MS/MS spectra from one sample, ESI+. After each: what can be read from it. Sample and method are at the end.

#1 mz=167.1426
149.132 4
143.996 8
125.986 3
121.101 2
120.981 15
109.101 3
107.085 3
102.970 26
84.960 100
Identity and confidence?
Composition C11H19O+; not identified further. A better scan would help confirm this. Much of the strong signal is not assigned to this ion. Retention 3.0 min.

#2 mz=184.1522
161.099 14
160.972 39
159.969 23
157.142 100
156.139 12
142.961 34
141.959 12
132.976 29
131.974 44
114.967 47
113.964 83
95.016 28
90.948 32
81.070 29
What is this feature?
Best ion formula, uncertain: C10H19N2O+. The selected precursor is its M+1 isotope peak. Retention 2.7 min.

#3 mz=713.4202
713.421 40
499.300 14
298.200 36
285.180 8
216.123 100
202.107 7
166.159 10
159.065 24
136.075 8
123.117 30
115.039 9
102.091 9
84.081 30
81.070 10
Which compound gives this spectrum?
Best ion formula, uncertain: C36H61N2O12+. Confidence 0.67. Retention 2.5 min.
Annotated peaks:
- 81.070: C6H9+
- 84.081: C5H10N+
- 102.091: C5H12NO+
- 115.039: C5H7O3+
- 123.117: C9H15+
- 136.075: C8H10NO+
- 159.065: C7H11O4+
- 166.159: C11H20N+
- 202.107: C9H16NO4+
- 216.123: C10H18NO4+
- 285.180: C14H25N2O4+
- 298.200: C16H28NO4+
- 499.300: C25H43N2O8+
- 713.421: C36H61N2O12+ (precursor)

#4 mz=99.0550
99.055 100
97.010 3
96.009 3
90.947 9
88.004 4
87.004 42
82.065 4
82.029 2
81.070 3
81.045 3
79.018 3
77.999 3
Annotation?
C4H7N2O+; most likely C4H6N2O as [M+H]+. No structure assigned. Retention 3.1 min.

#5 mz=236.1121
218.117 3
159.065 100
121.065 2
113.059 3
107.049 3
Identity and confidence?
[M+NH4]+ of C9H14O6, probably triacetin, CC(=O)OCC(COC(C)=O)OC(C)=O. Confidence 0.80. Retention 3.1 min.
Possible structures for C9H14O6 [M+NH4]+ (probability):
- triacetin, CC(=O)OCC(COC(C)=O)OC(C)=O 80%
- 1,1-diacetyloxypropan-2-yl acetate, CC(=O)OC(C)C(OC(C)=O)OC(C)=O 4%
- something else 16%
Annotated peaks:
- 159.065: C7H11O4+ (C2H7NO2 lost)

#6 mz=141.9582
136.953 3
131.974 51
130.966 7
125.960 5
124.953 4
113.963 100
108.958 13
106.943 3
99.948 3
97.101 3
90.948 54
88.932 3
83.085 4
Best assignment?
Likely inorganic or metal-containing ion. Confidence 0.80. Retention 2.5 min.

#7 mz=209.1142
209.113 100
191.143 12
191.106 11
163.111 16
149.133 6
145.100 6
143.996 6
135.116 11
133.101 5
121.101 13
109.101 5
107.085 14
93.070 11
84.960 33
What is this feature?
Best ion formula, uncertain: C10H18NaO3+. Retention 3.0 min.

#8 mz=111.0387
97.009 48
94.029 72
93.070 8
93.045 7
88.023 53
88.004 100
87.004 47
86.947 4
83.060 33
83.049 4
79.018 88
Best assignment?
Not annotated. Retention 3.0 min.

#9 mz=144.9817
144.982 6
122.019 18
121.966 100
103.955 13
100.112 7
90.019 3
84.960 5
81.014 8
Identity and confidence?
Likely inorganic or metal-containing ion. Confidence 0.80. Retention 3.2 min.

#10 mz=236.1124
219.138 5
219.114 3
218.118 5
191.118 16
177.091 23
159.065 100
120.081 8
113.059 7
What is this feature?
[M+NH4]+ of C9H14O6, probably triacetin, CC(=O)OCC(COC(C)=O)OC(C)=O. A better scan would help confirm this. Confidence 0.74. Retention 2.7 min.
Possible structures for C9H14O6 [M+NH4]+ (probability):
- triacetin, CC(=O)OCC(COC(C)=O)OC(C)=O 74%
- something else 26%
Annotated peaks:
- 113.059: C6H9O2+
- 159.065: C7H11O4+ (C2H7NO2 lost)

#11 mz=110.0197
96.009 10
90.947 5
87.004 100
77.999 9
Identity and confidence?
Probably not a sample metabolite as such: magnesium adduct ion, MgC2H4N3O+. Confidence 0.92. Retention 3.1 min.

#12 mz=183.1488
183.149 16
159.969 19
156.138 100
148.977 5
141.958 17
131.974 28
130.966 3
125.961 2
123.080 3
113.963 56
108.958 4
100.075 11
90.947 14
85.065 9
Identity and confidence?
Composition C10H19N2O+; not identified further. A better scan would help confirm this. Much of the strong signal is not assigned to this ion. Retention 2.7 min.

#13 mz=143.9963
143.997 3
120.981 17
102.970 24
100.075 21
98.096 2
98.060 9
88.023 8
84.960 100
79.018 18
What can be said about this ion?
Probably not a sample metabolite as such: calcium adduct ion, CaC3H6NO3+. Confidence 0.58. Retention 3.1 min.

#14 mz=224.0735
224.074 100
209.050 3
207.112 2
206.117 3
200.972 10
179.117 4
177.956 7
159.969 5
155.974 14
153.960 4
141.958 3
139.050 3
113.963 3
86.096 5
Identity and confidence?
By mass alone: 86.096 C5H12N+. Retention 2.4 min.

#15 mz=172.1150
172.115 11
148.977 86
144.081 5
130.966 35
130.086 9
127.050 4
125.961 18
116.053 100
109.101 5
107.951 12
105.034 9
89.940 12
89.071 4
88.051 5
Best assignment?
Composition C9H18NS+; not identified further. A better scan would help confirm this. Retention 2.8 min.

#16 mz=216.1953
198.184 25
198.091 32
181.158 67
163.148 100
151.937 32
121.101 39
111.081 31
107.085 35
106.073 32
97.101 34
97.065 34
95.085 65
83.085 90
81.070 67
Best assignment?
C12H26NO2+; most likely C12H25NO2 as [M+H]+. No structure assigned. Confidence 0.84. Retention 3.2 min.
Possible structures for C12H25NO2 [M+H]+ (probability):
- 12-hydroxydodecanamide, NC(=O)CCCCCCCCCCCO 16%
- 12-Aminododecanoic acid, NCCCCCCCCCCCC(=O)O 4%
- something else 80%
Annotated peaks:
- 81.070: C6H9+
- 83.085: C6H11+
- 95.085: C7H11+
- 97.065: C6H9O+
- 97.101: C7H13+
- 107.085: C8H11+
- 111.081: C7H11O+
- 121.101: C9H13+ (C3H13NO2 lost)
- 163.148: C12H19+ (2 H2O + NH3 lost)
- 181.158: C12H21O+ (H2O + NH3 lost)
- 198.184: C12H24NO+ (H2O lost)

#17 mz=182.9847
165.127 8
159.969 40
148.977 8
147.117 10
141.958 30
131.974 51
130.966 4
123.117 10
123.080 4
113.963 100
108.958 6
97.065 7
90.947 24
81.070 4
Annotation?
Likely inorganic or metal-containing ion. A better scan would help confirm this. Confidence 0.78. Retention 2.5 min.

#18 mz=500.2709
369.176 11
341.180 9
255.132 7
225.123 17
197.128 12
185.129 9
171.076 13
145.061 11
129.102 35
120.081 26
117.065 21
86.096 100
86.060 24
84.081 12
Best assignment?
Best ion formula, uncertain: C22H38N5O8+. Confidence 0.67. Retention 2.6 min.
Annotated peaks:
- 84.081: C5H10N+
- 86.060: C4H8NO+
- 86.096: C5H12N+
- 117.065: C4H9N2O2+
- 120.081: C8H10N+
- 129.102: C6H13N2O+
- 145.061: C5H9N2O3+
- 171.076: C7H11N2O3+
- 185.129: C9H17N2O2+
- 197.128: C10H17N2O2+
- 225.123: C11H17N2O3+
- 341.180: C15H25N4O5+
- 369.176: C16H25N4O6+

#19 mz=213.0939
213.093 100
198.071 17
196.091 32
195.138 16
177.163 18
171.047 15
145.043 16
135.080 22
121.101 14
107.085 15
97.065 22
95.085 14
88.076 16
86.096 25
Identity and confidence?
Neutral losses: C3H6 to 171.047. By mass alone: 135.080 C9H11O+, 121.101 C9H13+, 107.085 C8H11+, 97.065 C6H9O+, 95.085 C7H11+, 88.076 C4H10NO+. Retention 2.7 min.

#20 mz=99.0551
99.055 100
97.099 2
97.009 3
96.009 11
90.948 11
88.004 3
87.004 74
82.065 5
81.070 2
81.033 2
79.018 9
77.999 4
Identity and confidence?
Composition C4H7N2O+; not identified further. A better scan would help confirm this. Retention 2.7 min.

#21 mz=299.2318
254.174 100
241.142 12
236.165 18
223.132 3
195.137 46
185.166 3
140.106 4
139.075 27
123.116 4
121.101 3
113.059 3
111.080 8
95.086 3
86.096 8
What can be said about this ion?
Best ion formula, uncertain: C16H31N2O3+. Another ion of the same compound would help confirm this. Confidence 0.57. Retention 2.9 min.
Annotated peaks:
- 86.096: C5H12N+
- 111.080: C7H11O+
- 139.075: C8H11O2+
- 140.106: C8H14NO+
- 195.137: C12H19O2+
- 236.165: C14H22NO2+ (C2H9NO lost)
- 254.174: C14H24NO3+ (C2H7N lost)

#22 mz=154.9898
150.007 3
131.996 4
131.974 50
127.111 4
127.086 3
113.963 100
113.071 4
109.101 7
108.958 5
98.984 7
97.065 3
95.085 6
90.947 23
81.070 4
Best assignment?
Likely inorganic or metal-containing ion. Confidence 0.80. Retention 2.9 min.

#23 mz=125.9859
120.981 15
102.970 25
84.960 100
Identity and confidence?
Probably not a sample metabolite as such: calcium adduct ion, CaC3H4NO2+. Confidence 0.65. Retention 2.8 min.

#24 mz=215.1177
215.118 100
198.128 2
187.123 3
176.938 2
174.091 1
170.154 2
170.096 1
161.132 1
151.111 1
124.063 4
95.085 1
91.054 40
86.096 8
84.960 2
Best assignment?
C13H15N2O+; most likely C13H14N2O as [M+H]+. No structure assigned. Confidence 0.73. Retention 2.7 min.
Annotated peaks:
- 91.054: C7H7+
- 187.123: C12H15N2+ (CO lost)
- 215.118: C13H15N2O+ (precursor)

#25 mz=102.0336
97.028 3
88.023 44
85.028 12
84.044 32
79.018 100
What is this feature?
Not annotated. Retention 2.8 min.

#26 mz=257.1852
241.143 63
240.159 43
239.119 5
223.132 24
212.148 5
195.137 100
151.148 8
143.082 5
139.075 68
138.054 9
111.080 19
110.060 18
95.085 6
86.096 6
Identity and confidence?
C13H25N2O3+; most likely C13H21NO3 as [M+NH4]+. No structure assigned. Confidence 0.82. Retention 2.8 min.
Annotated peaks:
- 86.096: C5H12N+
- 95.085: C7H11+
- 110.060: C6H8NO+
- 111.080: C7H11O+
- 138.054: C7H8NO2+
- 139.075: C8H11O2+
- 143.082: C6H11N2O2+
- 151.148: C11H19+
- 195.137: C12H19O2+ (CH6N2O lost)
- 240.159: C13H22NO3+ (NH3 lost)

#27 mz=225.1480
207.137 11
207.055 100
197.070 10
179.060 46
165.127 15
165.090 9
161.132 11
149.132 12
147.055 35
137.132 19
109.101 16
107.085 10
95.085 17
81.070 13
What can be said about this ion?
C13H21O3+; most likely C13H20O3 as [M+H]+. No structure assigned. Retention 3.3 min.

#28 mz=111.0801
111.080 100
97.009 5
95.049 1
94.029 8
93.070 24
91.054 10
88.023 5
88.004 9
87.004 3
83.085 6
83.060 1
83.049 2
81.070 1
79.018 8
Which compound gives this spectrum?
C7H11O+; most likely C7H10O as [M+H]+. No structure assigned. Retention 2.8 min.

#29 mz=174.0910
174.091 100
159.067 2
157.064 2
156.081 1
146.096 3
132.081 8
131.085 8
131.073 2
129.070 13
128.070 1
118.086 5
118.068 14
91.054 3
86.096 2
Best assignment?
C11H12NO+; most likely C11H11NO as [M+H]+. No structure assigned. Confidence 0.72. Retention 2.8 min.
Annotated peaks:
- 91.054: C7H7+ (C4H5NO lost)
- 129.070: C10H9+ (CH3NO lost)
- 131.085: C10H11+ (HNCO lost)
- 132.081: C9H10N+ (C2H2O lost)
- 146.096: C10H12N+ (CO lost)
- 156.081: C11H10N+ (H2O lost)
- 157.064: C11H9O+ (NH3 lost)
- 159.067: C10H9NO+•
- 174.091: C11H12NO+ (precursor)

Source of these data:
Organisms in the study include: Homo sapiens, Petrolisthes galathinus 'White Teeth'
Mass spectrometer: Q Exactive
Sample: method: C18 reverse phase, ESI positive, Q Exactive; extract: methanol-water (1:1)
Data set: phase2 1000 teeth
Keywords: Teeth, Stains
Accession: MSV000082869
